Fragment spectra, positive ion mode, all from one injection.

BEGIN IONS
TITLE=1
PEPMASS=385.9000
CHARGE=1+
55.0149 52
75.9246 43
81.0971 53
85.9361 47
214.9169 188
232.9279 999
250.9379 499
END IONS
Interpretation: Likely inorganic or metal-containing ion. It comes off at 2.9 min.

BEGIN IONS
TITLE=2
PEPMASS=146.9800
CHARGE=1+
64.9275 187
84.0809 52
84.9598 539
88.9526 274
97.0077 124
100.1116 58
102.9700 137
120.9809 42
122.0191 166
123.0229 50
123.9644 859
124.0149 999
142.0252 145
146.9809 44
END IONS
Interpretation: Unassigned. It comes off at 3.2 min.

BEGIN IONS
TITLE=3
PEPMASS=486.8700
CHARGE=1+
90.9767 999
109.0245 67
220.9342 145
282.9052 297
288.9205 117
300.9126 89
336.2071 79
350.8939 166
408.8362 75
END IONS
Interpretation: Likely inorganic or metal-containing ion. It comes off at 3.4 min.

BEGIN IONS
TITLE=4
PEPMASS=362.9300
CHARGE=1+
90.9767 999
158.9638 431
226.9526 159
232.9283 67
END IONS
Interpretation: Likely salt cluster ion: C2H9O10SNa6+. It comes off at 3.7 min.

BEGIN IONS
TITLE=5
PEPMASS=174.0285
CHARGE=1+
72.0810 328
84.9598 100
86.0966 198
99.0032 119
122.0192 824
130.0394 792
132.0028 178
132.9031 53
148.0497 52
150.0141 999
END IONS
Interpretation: Precursor loses CO2 to 130.0394. It comes off at 4.4 min.

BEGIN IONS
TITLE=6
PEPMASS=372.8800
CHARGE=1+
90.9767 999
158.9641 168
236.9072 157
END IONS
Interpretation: Likely inorganic or metal-containing ion. It comes off at 5.0 min.

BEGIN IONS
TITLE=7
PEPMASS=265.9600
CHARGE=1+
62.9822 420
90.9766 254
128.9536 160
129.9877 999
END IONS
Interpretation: Likely inorganic or metal-containing ion. It comes off at 6.3 min.

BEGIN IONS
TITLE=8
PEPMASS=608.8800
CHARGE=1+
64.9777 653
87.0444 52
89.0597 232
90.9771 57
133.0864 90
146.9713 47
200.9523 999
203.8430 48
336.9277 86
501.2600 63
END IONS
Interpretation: Likely inorganic or metal-containing ion. It comes off at 7.4 min.

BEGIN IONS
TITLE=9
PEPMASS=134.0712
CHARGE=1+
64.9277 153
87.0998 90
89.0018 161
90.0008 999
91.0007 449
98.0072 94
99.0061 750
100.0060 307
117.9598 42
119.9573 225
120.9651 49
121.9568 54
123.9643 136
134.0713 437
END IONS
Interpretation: Best ion formula, uncertain: C7H8N3+. The call may need more than this one scan. Much of the strong signal is not assigned to this ion. It comes off at 7.6 min.

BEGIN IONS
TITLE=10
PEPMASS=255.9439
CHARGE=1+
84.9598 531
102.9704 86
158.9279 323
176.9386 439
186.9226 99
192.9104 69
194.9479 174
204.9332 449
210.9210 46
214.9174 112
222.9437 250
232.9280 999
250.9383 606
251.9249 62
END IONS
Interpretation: Likely inorganic or metal-containing ion. It comes off at 12.0 min.

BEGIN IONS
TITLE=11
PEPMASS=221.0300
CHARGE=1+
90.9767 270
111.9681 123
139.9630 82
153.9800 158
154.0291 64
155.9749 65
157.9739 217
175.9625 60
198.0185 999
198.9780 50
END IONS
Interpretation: Likely inorganic or metal-containing ion. It comes off at 12.3 min.

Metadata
MS platform: Q Exactive
Study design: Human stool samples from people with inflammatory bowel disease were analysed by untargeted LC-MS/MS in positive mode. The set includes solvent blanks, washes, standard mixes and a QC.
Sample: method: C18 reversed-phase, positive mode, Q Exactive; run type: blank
Title: SEED - Hyperbaric
Keywords: stool
Repository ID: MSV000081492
